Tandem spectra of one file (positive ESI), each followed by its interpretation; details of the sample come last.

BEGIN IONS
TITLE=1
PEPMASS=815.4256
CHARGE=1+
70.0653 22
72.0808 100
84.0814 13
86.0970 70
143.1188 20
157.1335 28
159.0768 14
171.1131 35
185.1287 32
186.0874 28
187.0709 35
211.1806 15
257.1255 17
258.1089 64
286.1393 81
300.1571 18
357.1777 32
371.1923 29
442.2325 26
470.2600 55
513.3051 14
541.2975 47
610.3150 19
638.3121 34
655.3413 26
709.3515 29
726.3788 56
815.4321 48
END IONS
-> Small ions: 171.1131 C8H15N2O2+, 159.0768 C6H11N2O3+, 157.1335 C8H17N2O+, 84.0814 C5H10N+, 72.0808 C4H10N+, 70.0653 C4H8N+. It comes off at 416 s. Energy setting: 30.

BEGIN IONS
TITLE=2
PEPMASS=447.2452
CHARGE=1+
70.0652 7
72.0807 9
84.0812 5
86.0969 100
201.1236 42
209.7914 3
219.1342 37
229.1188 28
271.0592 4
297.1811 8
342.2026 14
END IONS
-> Tentatively Asp-Leu-Leu-Ser, CC(C)CC(NC(=O)C(N)CC(=O)O)C(=O)NC(CC(C)C)C(=O)NC(CO)C(=O)O or a related isomer (C19H34N4O8, [M+H]+). It comes off at 414 s. Energy setting: 30.
Peaks: 70.0652 C4H8N+ | 72.0807 C4H10N+ | 84.0812 C5H10N+ | 86.0969 C5H12N+ | 201.1236 C9H17N2O3+ | 219.1342 C9H19N2O4+ | 229.1188 C10H17N2O4+ | 297.1811 C15H25N2O4+ | 342.2026 C16H28N3O5+

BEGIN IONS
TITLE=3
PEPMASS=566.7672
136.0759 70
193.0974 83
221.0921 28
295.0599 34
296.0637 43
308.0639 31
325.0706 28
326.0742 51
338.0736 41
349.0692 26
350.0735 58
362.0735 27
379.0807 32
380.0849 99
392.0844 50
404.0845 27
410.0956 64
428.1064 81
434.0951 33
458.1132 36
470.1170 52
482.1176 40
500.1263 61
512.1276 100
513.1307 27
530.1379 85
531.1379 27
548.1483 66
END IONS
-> Small ions: 136.0759 C8H10NO+. The spectrum may be mixed. It comes off at 416 s. Energy setting: 30.

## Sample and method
Acquired on: Thermo Q Exactive Orbitrap
Run type: pooled QC
Sample: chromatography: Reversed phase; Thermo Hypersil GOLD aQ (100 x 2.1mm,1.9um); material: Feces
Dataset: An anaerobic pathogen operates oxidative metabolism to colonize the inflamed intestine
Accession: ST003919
